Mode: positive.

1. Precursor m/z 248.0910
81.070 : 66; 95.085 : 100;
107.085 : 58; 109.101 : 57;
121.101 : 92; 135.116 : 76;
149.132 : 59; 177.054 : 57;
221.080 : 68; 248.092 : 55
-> Best ion formula, uncertain: C13H14NO4+. Another ion of the same compound would help confirm this. Eluted at 0.2 min.
Assigned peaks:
  248.092: precursor
  221.080: C12H13O4+ (HCN lost)
  177.054: C10H9O3+ (C3H5NO lost)
  107.085: C8H11+ (C5H3NO4 lost)
  95.085: C7H11+ (C6H3NO4 lost)
  81.070: C6H9+ (C7H5NO4 lost)

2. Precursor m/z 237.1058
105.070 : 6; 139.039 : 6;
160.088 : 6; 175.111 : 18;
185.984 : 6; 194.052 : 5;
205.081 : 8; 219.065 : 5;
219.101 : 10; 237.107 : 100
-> Neutral losses: CH4O to 205.081. By mass alone: 105.070 C8H9+. No formula scored well. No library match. Eluted at 0.4 min.

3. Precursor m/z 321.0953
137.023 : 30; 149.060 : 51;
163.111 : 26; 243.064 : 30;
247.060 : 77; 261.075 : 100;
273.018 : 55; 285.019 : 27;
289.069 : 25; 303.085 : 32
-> Best ion formula, uncertain: C16H17O7+. Eluted at 0.9 min.
Assigned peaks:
  303.085: C16H15O6+ (H2O lost)
  289.069: C15H13O6+ (CH4O lost)
  261.075: C14H13O5+ (C2H4O2 lost)
  247.060: C13H11O5+ (C3H6O2 lost)
  243.064: C14H11O4+ (C2H6O3 lost)
  149.060: C9H9O2+ (C7H8O5 lost)
  137.023: C7H5O3+ (C9H12O4 lost)

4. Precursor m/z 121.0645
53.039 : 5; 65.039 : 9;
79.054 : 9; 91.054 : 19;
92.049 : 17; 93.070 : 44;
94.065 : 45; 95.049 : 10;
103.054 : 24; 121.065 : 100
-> Ion formula C8H9O+; adduct and structure open. Eluted at 1.2 min.
Assigned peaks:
  121.065: precursor
  103.054: C8H7+ (H2O lost)
  95.049: C6H7O+ (C2H2 lost)
  93.070: C7H9+ (CO lost)
  91.054: C7H7+ (CH2O lost)
  79.054: C6H7+ (C2H2O lost)
  65.039: C5H5+ (C3H4O lost)
  53.039: C4H5+ (C4H4O lost)

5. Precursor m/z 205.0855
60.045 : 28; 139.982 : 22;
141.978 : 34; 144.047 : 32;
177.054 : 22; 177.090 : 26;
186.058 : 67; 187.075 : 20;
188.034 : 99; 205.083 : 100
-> Neutral losses: H2O to 187.075, CO to 177.090, C2H4 to 177.054. By mass alone: 60.045 C2H6NO+. No formula scored well. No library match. Eluted at 1.5 min.

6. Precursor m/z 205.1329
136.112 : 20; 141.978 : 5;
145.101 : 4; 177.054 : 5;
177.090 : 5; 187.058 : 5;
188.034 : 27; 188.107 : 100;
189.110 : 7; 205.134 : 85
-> Best ion formula, uncertain: C12H17N2O+. Eluted at 2.2 min.
Assigned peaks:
  205.134: precursor
  188.107: C12H14NO+ (NH3 lost)
  145.101: C11H13+ (CH4N2O lost)
  136.112: C9H14N+ (C3H3NO lost)

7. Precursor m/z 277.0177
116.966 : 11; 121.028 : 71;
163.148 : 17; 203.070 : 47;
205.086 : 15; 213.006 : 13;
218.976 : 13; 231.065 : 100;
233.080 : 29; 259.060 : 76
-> No formula scored well. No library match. Eluted at 2.3 min.

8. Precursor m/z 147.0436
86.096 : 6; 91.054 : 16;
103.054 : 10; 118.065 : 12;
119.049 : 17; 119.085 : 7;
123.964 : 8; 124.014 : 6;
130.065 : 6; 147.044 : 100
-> Neutral losses: CO to 119.049, CO2 to 103.054. By mass alone: 103.054 C8H7+, 91.054 C7H7+. No formula scored well. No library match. Eluted at 2.8 min.

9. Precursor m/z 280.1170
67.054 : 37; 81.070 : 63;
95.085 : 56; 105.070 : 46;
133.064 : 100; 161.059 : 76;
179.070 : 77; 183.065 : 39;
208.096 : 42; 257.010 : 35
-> Best ion formula, uncertain: C14H18NO5+. Eluted at 3.6 min.
Assigned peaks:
  208.096: C11H14NO3+ (C3H4O2 lost)
  183.065: C9H11O4+ (C5H7NO lost)
  179.070: C10H11O3+ (C4H7NO2 lost)
  161.059: C10H9O2+ (C4H9NO3 lost)
  133.064: C9H9O+ (C5H9NO4 lost)
  105.070: C8H9+ (C6H9NO5 lost)
  95.085: C7H11+ (C7H7NO5 lost)
  81.070: C6H9+ (C8H9NO5 lost)
  67.054: C5H7+
Candidates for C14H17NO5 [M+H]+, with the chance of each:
  C=C1C(O)C2(C(=O)N1OC)C(=CCC)C=CC(=O)C2O, p=31%
  CCC=C1C=CC(=O)C(O)C12C(=O)N(OC)C1(C)OC21, p=9%
  other, p=60%

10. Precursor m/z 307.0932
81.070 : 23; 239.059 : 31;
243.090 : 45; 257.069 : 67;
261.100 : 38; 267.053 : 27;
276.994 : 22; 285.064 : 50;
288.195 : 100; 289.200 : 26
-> Ion formula C14H20KO5+; adduct and structure open. Another ion of the same compound would help confirm this. Much of the strong signal is not assigned to this ion. Eluted at 3.7 min.

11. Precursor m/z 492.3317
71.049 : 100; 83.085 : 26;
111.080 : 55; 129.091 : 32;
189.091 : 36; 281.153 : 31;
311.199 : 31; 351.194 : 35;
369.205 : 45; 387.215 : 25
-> By mass alone: 129.091 C7H13O2+, 111.080 C7H11O+, 83.085 C6H11+, 71.049 C4H7O+. No formula scored well. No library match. Eluted at 3.9 min.

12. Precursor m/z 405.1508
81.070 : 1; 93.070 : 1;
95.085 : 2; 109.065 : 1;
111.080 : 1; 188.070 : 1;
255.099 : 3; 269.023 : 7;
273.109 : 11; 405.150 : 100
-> Best ion formula, uncertain: C19H26NaO8+. Eluted at 4.0 min.
Assigned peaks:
  405.150: precursor
  273.109: C14H18NaO4+ (C5H8O4 lost)
  255.099: C14H16NaO3+ (C5H10O5 lost)
  111.080: C7H11O+
  109.065: C7H9O+
  95.085: C7H11+
  93.070: C7H9+
  81.070: C6H9+

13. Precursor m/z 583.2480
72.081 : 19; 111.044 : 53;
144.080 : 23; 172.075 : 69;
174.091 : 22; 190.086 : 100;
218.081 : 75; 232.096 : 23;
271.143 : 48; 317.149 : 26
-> Best ion formula, uncertain: C27H39N2O12+. Eluted at 4.0 min.
Assigned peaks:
  317.149: C17H21N2O4+
  271.143: C16H19N2O2+
  232.096: C13H14NO3+
  218.081: C12H12NO3+
  190.086: C11H12NO2+
  174.091: C11H12NO+
  172.075: C11H10NO+
  144.080: C10H10N+
  111.044: C6H7O2+
  72.081: C4H10N+

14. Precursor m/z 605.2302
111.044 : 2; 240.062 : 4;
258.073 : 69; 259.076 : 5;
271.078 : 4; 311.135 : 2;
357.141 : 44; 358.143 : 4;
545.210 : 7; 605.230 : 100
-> Ranked ion formulas (unconfirmed): C27H38N2NaO12+ (95% of fragment height). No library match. Eluted at 4.0 min.

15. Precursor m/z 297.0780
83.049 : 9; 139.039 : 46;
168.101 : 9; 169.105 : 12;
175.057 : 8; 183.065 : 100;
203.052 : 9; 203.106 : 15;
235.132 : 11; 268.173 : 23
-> By mass alone: 139.039 C7H7O3+, 83.049 C5H7O+. Ranked ion formulas (unconfirmed): C14H17O5S+ (71% of fragment height). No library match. Eluted at 4.2 min.

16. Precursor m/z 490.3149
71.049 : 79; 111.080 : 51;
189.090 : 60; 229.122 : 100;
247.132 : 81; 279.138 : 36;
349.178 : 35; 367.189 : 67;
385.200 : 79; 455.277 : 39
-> Best ion formula, uncertain: C28H44NO6+. Eluted at 4.3 min.
Assigned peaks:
  455.277: C28H39O5+ (H2O + NH3 lost)
  247.132: C15H19O3+
  229.122: C15H17O2+
  189.090: C12H13O2+
  111.080: C7H11O+
  71.049: C4H7O+

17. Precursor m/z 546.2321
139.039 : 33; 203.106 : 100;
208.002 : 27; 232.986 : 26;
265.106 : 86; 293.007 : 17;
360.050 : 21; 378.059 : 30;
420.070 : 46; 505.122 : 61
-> Ion C28H36NO10+, likely [2M+NH4]+ of C14H16O5; structure open. Another ion of the same compound would help confirm this. Eluted at 4.3 min.
Assigned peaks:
  265.106: C14H17O5+
  203.106: C13H15O2+
  139.039: C7H7O3+

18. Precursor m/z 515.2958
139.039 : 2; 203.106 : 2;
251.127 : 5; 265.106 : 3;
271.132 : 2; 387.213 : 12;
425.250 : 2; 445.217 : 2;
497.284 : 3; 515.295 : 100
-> By mass alone: 139.039 C7H7O3+. Ranked ion formulas (unconfirmed): C25H43N2O9+ (82% of fragment height). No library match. Eluted at 4.4 min.

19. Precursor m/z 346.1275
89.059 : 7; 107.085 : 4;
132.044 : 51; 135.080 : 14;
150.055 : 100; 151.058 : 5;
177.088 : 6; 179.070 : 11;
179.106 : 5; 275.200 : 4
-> Ion C18H20NO6+, likely [M+H]+ of C18H19NO6; structure open. Eluted at 4.5 min.
Assigned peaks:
  179.106: C11H15O2+ (C7H5NO4 lost)
  179.070: C10H11O3+ (C8H9NO3 lost)
  150.055: C8H8NO2+ (C10H12O4 lost)
  135.080: C9H11O+
  132.044: C8H6NO+
  89.059: C4H9O2+

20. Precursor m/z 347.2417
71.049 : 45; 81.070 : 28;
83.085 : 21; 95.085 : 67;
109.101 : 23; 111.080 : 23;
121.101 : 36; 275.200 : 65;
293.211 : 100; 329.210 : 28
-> Ion C18H35O6+, likely [M+H]+ of C18H34O6; structure open. Class: Fatty Acyls. Eluted at 4.5 min.
Assigned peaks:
  293.211: C18H29O3+ (3 H2O lost)
  275.200: C18H27O2+ (H8O4 lost)
  111.080: C7H11O+
  109.101: C8H13+
  95.085: C7H11+
  83.085: C6H11+
  81.070: C6H9+
  71.049: C4H7O+
Candidates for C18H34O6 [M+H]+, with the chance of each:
  Phloionic acid, O=C(O)CCCCCCCC(O)C(O)CCCCCCCC(=O)O, p=30%
  other, p=70%

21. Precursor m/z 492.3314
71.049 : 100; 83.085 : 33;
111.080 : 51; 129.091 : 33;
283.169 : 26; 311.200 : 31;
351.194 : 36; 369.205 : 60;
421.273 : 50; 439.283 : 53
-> Best ion formula, uncertain: C28H46NO6+. Another ion of the same compound would help confirm this. Eluted at 4.6 min.
Assigned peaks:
  439.283: C28H39O4+ (2 H2O + NH3 lost)
  421.273: C28H37O3+ (H9NO3 lost)
  129.091: C7H13O2+
  111.080: C7H11O+
  83.085: C6H11+
  71.049: C4H7O+

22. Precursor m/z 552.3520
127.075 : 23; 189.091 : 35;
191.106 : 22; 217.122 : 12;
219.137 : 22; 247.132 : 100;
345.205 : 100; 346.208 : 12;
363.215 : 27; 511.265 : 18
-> By mass alone: 127.075 C7H11O2+. No formula scored well. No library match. Eluted at 4.7 min.

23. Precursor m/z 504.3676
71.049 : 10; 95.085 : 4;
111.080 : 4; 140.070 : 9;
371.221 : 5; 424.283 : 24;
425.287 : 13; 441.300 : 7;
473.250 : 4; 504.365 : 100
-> By mass alone: 140.070 C7H10NO2+, 111.080 C7H11O+, 95.085 C7H11+, 71.049 C4H7O+. No formula scored well. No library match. Eluted at 4.8 min.

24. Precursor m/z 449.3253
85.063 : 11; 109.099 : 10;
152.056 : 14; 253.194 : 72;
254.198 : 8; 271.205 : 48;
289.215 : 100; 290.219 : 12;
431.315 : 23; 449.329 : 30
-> Best ion formula, uncertain: C27H45O5+. A better scan would help confirm this. Eluted at 4.9 min.
Assigned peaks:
  449.329: precursor
  431.315: C27H43O4+ (H2O lost)
  289.215: C19H29O2+ (C8H16O3 lost)
  271.205: C19H27O+ (C8H18O4 lost)
Candidates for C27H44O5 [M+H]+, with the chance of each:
  CC1C2C(CC3C4CCC5CC(O)CC(O)C5(C)C4CCC32C)OC12CCC(C)(O)CO2, p=6%
  Paniculogenin, CC1COC2(OC3CC4C5CC(O)C6CC(O)CCC6(C)C5CCC4(C)C3C2C)C(O)C1, p=5%
  Asperagenin, CC1C2C(CC3C4CC(O)C5CC(O)CCC5(C)C4CCC32C)OC12CCC(C)(O)CO2, p=3%
  other, p=86%

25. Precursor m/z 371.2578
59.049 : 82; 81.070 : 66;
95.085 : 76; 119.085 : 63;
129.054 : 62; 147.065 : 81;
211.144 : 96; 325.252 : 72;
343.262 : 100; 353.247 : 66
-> Neutral losses: H2O to 353.247, CO to 343.262, CH2O2 to 325.252. By mass alone: 147.065 C6H11O4+, 129.054 C6H9O3+, 119.085 C9H11+, 95.085 C7H11+, 81.070 C6H9+, 59.049 C3H7O+. No formula scored well. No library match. Eluted at 5.0 min.

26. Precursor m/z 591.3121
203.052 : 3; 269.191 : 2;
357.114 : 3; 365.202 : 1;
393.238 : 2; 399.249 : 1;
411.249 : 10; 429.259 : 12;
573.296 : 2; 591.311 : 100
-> Ion C30H48NaO10+, likely [M+Na]+ of C30H48O10; structure open. Eluted at 5.0 min.
Assigned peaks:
  591.311: precursor
  429.259: C24H38NaO5+ (C6H10O5 lost)
  411.249: C24H36NaO4+ (C6H12O6 lost)
  399.249: C23H36NaO4+ (C7H12O6 lost)
  393.238: C24H34NaO3+ (C6H14O7 lost)
  357.114: C14H22NaO9+
  203.052: C6H12NaO6+

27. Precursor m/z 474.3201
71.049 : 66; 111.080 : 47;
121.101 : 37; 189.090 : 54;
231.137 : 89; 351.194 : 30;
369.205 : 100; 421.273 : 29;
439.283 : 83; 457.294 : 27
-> Ion C28H44NO5+, likely [M+NH4]+ of C28H40O5; structure open. Eluted at 5.2 min.
Assigned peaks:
  457.294: C28H41O5+ (NH3 lost)
  439.283: C28H39O4+ (H2O + NH3 lost)
  421.273: C28H37O3+ (2 H2O + NH3 lost)
  231.137: C15H19O2+
  189.090: C12H13O2+
  111.080: C7H11O+
  71.049: C4H7O+

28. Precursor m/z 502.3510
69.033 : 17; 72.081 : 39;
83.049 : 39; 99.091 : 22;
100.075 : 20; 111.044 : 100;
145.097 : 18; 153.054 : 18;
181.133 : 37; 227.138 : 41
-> Best ion formula, uncertain: C30H48NO5+. Eluted at 5.2 min.
Assigned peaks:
  153.054: C8H9O3+
  111.044: C6H7O2+
  100.075: C5H10NO+
  83.049: C5H7O+
  72.081: C4H10N+
  69.033: C4H5O+

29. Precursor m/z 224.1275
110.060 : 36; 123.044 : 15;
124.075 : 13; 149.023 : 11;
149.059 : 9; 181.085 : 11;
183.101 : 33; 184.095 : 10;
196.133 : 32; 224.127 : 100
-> Best ion formula, uncertain: C12H18NO3+. Eluted at 5.2 min.
Assigned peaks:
  224.127: precursor
  196.133: C11H18NO2+ (CO lost)
  184.095: C9H14NO3+ (C3H4 lost)
  183.101: C10H15O3+ (C2H3N lost)
  181.085: C10H13O3+ (C2H5N lost)
  149.059: C9H9O2+ (C3H9NO lost)
  124.075: C7H10NO+ (C5H8O2 lost)
  123.044: C7H7O2+ (C5H11NO lost)
  110.060: C6H8NO+ (C6H10O2 lost)

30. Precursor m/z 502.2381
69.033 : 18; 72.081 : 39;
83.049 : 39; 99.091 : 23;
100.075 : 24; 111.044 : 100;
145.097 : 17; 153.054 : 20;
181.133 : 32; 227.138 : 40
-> Ranked ion formulas (unconfirmed): C22H36N3O10+ (97% of fragment height). If right, neutral C22H35N3O10, [M+H]+. If C22H36N3O10+: assigned ions: 227.138 C11H19N2O3+, 181.133 C10H17N2O+, 153.054 C8H9O3+, 145.097 C6H13N2O2+, 111.044 C6H7O2+, 100.075 C5H10NO+, 99.091 C5H11N2+, 83.049 C5H7O+, 72.081 C4H10N+, 69.033 C4H5O+. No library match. Eluted at 5.3 min.

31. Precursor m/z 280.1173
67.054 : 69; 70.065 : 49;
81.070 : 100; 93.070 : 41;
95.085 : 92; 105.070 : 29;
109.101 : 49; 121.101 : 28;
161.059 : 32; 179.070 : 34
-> Best ion formula, uncertain: C14H18NO5+. Eluted at 5.4 min.
Assigned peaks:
  179.070: C10H11O3+ (C4H7NO2 lost)
  161.059: C10H9O2+ (C4H9NO3 lost)
  109.101: C8H13+ (C6H5NO5 lost)
  105.070: C8H9+ (C6H9NO5 lost)
  95.085: C7H11+ (C7H7NO5 lost)
  93.070: C7H9+ (C7H9NO5 lost)
  81.070: C6H9+ (C8H9NO5 lost)
  70.065: C4H8N+
  67.054: C5H7+
Candidates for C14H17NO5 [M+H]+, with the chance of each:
  C=C1C(O)C2(C(=O)N1OC)C(=CCC)C=CC(=O)C2O, p=20%
  other, p=80%

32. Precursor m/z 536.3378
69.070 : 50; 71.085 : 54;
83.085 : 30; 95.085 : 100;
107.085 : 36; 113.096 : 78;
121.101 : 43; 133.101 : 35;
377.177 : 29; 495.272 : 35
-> By mass alone: 133.101 C10H13+, 113.096 C7H13O+, 107.085 C8H11+, 95.085 C7H11+, 83.085 C6H11+, 71.085 C5H11+, 69.070 C5H9+. Ranked ion formulas (unconfirmed): C30H50NO5S+ (91% of fragment height). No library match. Eluted at 5.9 min.

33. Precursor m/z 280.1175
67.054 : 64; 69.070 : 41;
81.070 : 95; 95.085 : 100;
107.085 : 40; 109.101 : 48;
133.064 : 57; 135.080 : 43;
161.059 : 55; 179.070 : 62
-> Best ion formula, uncertain: C14H18NO5+. Eluted at 6.0 min.
Assigned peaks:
  179.070: C10H11O3+ (C4H7NO2 lost)
  161.059: C10H9O2+ (C4H9NO3 lost)
  135.080: C9H11O+ (C5H7NO4 lost)
  133.064: C9H9O+ (C5H9NO4 lost)
  109.101: C8H13+ (C6H5NO5 lost)
  107.085: C8H11+ (C6H7NO5 lost)
  95.085: C7H11+ (C7H7NO5 lost)
  81.070: C6H9+ (C8H9NO5 lost)
  69.070: C5H9+
  67.054: C5H7+
Candidates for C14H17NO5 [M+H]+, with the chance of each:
  C=C1C(O)C2(C(=O)N1OC)C(=CCC)C=CC(=O)C2O, p=21%
  other, p=79%

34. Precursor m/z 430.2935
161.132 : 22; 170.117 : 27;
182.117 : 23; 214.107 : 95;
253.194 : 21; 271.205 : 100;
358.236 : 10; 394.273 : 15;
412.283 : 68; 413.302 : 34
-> [M+H]+ of C26H39NO4; best candidate, uncertain: CCC(C)c1c(O)c(C(=O)C2C3C(C)CC(C)CC3C=CC2C2(C)OC2C)c(O)n1C. Eluted at 7.2 min.
Assigned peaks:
  412.283: C26H38NO3+ (H2O lost)
  394.273: C26H36NO2+ (2 H2O lost)
  358.236: C22H32NO3+ (C4H8O lost)
  271.205: C19H27O+ (C7H13NO3 lost)
  253.194: C19H25+ (C7H15NO4 lost)
  214.107: C10H16NO4+
  182.117: C10H16NO2+
  170.117: C9H16NO2+
  161.132: C12H17+
Candidates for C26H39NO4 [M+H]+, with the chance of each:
  CCC(C)c1c(O)c(C(=O)C2C3C(C)CC(C)CC3C=CC2C2(C)OC2C)c(O)n1C, p=55%
  C=C(C(C)O)C1C=CC2CC(C)CC(C)C2C1C(O)=C1C(=O)C(C(C)CC)N(C)C1=O, p=6%
  CC1=CC2CC(C)CC(C)C2C(C(=O)C2=C(O)C(C(C)C)N(C)C2=O)C1C1(C)OC1C, p=5%
  CC(C)CC1C(=O)C(=C(O)C2C3C(C)CC(C)CC3C=CC2C2(C)OC2C)C(=O)N1C, p=3%
  other, p=31%

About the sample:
Organism: Alternaria
Instrument: Q Exactive
Study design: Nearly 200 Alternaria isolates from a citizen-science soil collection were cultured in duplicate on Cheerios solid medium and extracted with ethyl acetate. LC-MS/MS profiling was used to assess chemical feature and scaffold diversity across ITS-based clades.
Time: 3 weeks
Method: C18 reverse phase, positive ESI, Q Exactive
Extract: ethyl acetate
Material: fungal culture extract
Title: Chemical and Genetic Fungal Diversity
Keywords: LCMS, ALTERNARIA
MassIVE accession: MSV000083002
